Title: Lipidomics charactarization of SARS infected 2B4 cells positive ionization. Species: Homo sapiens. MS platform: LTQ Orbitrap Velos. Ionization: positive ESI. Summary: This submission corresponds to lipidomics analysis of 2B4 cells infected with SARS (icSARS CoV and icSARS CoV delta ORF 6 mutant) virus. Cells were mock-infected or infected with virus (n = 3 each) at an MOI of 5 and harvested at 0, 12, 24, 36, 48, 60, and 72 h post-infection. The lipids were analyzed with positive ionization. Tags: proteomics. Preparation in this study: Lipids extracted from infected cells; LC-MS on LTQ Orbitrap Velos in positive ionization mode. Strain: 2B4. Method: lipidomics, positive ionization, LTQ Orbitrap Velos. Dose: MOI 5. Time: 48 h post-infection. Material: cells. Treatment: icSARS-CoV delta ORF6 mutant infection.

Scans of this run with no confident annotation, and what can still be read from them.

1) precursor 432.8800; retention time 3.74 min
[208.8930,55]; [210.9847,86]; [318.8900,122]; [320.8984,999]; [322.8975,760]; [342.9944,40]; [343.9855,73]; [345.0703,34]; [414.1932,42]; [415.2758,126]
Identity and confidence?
Reads as inorganic or metal-containing ion.

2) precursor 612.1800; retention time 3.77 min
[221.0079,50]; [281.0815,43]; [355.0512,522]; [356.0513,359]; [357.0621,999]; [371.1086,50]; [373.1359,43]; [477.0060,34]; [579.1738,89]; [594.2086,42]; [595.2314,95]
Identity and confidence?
Reads as siloxane background ion. A better scan would help confirm this.

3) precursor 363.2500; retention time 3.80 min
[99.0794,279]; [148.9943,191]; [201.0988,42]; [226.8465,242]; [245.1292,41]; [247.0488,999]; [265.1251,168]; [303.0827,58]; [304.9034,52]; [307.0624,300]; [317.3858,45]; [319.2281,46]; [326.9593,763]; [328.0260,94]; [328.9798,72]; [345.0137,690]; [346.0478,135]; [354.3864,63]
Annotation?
Ion formula probably C22H35O4+. Some main peaks are unassigned, so the spectrum may be mixed.

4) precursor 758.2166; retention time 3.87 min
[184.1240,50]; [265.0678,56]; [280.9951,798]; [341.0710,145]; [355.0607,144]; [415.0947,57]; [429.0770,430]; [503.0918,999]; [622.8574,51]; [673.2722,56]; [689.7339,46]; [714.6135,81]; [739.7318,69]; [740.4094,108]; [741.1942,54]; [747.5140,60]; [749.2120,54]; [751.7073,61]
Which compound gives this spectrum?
Reads as siloxane background ion. A better scan would help confirm this.

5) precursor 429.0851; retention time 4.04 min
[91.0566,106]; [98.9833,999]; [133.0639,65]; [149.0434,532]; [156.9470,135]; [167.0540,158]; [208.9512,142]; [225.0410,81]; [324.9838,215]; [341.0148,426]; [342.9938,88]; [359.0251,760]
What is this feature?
Reads as siloxane background ion.

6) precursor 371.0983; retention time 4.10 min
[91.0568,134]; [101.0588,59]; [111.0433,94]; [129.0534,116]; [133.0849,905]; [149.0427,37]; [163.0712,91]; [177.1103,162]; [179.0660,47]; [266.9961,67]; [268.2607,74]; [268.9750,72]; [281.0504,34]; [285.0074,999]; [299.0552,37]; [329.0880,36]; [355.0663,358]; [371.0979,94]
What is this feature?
Reads as siloxane background ion.

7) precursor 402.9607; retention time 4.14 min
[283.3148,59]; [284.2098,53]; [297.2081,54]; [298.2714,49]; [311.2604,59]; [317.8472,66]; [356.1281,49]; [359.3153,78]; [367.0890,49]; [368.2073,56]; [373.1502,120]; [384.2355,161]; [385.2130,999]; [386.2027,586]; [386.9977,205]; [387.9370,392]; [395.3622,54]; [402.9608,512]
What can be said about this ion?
Reads as inorganic or metal-containing ion. A better scan would help confirm this.

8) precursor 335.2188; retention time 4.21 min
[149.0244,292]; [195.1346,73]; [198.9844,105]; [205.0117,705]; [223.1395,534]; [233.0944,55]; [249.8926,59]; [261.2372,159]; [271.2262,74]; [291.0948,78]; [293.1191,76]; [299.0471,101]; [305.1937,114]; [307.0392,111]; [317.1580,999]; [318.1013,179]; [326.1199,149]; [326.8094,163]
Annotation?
Ion formula probably C20H31O4+. Some main peaks are unassigned, so the spectrum may be mixed.

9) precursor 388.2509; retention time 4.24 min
[102.1270,167]; [133.0847,999] [C6H13O3+ (piece *CCOCCOCCO)]; [156.9467,42]; [177.1105,195] [C8H17O4+ (piece *CCOCCOCCOCCO)]; [282.0394,37]; [328.0538,55]; [346.9491,60]; [371.2253,131] [C16H35O9+ (loss of NH3)]
Best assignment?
Likely Octaethylene glycol, OCCOCCOCCOCCOCCOCCOCCOCCO (C16H34O9, [M+NH4]+). Likely class: Organooxygen compounds.
Candidates for C16H34O9 [M+NH4]+, with the chance of each: Octaethylene glycol, OCCOCCOCCOCCOCCOCCOCCOCCO (0.88) | not listed (0.12)

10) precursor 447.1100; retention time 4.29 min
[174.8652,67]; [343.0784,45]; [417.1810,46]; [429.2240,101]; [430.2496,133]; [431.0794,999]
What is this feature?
Ranked ion formulas (unconfirmed): C19H19N4O9+ (score 0.09, explains 42%).

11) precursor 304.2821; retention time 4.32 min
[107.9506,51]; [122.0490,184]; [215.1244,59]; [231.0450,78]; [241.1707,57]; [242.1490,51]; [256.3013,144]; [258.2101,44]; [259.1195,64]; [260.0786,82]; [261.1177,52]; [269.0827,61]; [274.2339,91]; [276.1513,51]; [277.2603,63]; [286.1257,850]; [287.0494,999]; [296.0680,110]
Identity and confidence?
Composition C17H38NO3+; not identified further. A better scan would help confirm this. Some main peaks are unassigned, so the spectrum may be mixed.

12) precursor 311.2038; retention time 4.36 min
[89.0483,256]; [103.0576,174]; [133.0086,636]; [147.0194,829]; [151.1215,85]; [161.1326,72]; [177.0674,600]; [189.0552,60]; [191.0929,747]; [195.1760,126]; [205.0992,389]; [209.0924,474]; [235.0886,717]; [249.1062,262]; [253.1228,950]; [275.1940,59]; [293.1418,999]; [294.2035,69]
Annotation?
Ion formula probably C14H31O7+. A better scan would help confirm this. Some main peaks are unassigned, so the spectrum may be mixed.

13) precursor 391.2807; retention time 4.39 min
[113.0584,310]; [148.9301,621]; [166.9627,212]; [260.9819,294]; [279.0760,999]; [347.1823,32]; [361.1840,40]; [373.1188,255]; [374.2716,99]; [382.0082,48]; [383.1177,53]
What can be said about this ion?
Ion formula probably C24H39O4+. Some main peaks are unassigned, so the spectrum may be mixed.

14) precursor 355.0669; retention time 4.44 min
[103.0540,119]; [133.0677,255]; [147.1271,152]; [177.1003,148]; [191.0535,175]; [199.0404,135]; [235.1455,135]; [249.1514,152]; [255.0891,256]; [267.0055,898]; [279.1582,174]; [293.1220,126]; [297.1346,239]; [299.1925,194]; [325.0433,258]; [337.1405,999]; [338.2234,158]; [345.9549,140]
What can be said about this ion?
Reads as siloxane background ion. A better scan would help confirm this.

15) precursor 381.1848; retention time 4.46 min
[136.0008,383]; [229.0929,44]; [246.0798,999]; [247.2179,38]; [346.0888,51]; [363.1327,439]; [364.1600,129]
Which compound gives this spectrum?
Composition C16H25N6O5+; not identified further. A better scan would help confirm this. Some main peaks are unassigned, so the spectrum may be mixed.

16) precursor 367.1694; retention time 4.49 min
[117.1274,37]; [136.0220,482]; [175.1164,59]; [232.0748,999]; [233.1513,64]; [277.1524,35]; [279.1886,50]; [281.8767,59]; [293.1687,65] [C13H21N6O2+ (loss of C2H2O3)]; [307.2560,38]; [309.0825,53]; [321.2582,72]; [323.2079,71]; [331.0522,119]; [339.2733,64]; [349.1581,702] [C15H21N6O4+ (loss of H2O)]; [350.1682,181] [C15H22N6O4+•]; [358.1650,49]
Which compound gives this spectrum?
C15H23N6O5+; most likely C15H22N6O5 as [M+H]+. No structure assigned. Likely class: Purine nucleosides. A better scan would help confirm this.
Candidates for C15H22N6O5 [M+H]+, with the chance of each: CC(C)C(N)C(=O)OC1C(CO)OC(n2cnc3c(N)ncnc32)C1O (in silico) (0.06) | CC(C)C(N)C(=O)OC1C(O)C(CO)OC1n1cnc2c(N)ncnc21 (in silico) (0.05) | not listed (0.89)

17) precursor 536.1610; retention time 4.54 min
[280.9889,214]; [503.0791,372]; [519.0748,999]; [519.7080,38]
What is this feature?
Reads as siloxane background ion. A better scan would help confirm this.

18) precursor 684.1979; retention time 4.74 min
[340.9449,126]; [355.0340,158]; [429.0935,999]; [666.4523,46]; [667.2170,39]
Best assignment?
Reads as siloxane background ion. A better scan would help confirm this.

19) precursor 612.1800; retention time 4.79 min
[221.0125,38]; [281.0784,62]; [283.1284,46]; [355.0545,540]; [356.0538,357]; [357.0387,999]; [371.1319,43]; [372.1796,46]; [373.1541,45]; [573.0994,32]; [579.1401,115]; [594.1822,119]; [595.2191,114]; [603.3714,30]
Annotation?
Reads as siloxane background ion. A better scan would help confirm this.

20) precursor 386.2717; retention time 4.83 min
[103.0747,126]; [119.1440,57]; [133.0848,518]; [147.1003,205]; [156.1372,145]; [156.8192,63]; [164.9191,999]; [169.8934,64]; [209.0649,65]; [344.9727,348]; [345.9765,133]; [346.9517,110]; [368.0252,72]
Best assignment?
Ion formula probably C17H40NO8+.

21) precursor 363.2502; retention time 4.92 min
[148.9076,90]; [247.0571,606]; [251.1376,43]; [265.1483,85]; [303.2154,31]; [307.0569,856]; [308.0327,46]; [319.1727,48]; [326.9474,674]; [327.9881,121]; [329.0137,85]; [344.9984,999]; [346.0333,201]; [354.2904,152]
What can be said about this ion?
Ion formula probably C22H35O4+. A better scan would help confirm this. Some main peaks are unassigned, so the spectrum may be mixed.

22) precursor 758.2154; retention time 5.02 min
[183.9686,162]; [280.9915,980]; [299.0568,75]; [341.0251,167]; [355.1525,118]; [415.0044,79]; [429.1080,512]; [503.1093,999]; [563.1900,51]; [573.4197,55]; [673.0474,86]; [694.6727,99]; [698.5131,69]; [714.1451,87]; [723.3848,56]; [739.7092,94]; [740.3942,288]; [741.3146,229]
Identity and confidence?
Reads as siloxane background ion. A better scan would help confirm this.

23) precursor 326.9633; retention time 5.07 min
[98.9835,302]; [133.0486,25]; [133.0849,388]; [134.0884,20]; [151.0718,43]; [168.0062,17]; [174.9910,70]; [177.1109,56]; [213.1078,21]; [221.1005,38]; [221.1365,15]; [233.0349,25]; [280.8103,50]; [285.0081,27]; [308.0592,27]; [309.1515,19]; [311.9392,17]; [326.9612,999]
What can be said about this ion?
Reads as inorganic or metal-containing ion. A better scan would help confirm this.

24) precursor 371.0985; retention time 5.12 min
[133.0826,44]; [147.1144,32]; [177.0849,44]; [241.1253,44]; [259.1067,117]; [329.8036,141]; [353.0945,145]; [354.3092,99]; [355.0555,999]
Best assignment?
Reads as siloxane background ion. A better scan would help confirm this.

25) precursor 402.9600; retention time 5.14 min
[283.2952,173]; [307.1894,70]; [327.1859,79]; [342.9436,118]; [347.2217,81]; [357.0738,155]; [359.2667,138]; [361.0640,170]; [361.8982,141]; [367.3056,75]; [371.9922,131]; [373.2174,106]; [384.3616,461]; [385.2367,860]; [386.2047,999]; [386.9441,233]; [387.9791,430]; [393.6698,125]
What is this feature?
Reads as inorganic or metal-containing ion. A better scan would help confirm this.
